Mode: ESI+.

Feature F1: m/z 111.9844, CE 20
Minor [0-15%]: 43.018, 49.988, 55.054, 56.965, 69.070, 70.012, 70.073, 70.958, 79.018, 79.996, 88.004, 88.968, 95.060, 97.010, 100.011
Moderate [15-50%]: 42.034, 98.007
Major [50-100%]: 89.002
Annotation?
Unassigned. The spectrum may be mixed. Retention time: 1136 s.

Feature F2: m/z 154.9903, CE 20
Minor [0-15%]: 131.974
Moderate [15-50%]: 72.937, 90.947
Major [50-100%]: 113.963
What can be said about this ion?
Likely inorganic or metal-containing ion. Retention time: 1136 s.

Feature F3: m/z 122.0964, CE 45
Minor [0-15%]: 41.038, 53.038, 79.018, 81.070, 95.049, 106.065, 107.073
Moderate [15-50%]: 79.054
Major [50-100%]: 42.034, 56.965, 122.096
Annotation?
Ion formula C8H12N+; adduct and structure open. Class: Pyridines and derivatives. Retention time: 1137 s.
Fragment ions: 122.096 = C8H12N+ precursor; 107.073 = C7H9N+•; 106.065 = C7H8N+ loss of CH4; 81.070 = C6H9+ loss of C2H3N; 79.054 = C6H7+ loss of C2H5N; 53.038 = C4H5+ loss of C4H7N; 42.034 = C2H4N+ loss of C6H8; 41.038 = C3H5+ loss of C5H7N

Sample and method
Sample origin: Homo sapiens
Mass spectrometer: Thermo Orbitrap Fusion Lumos Tribrid
Treatment: rapamycin (mTOR inhibitor)
Health: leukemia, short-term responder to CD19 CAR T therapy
Method: reversed-phase positive mode
Material: CAR-T cells
This injection: outcome: Short term responders
Title: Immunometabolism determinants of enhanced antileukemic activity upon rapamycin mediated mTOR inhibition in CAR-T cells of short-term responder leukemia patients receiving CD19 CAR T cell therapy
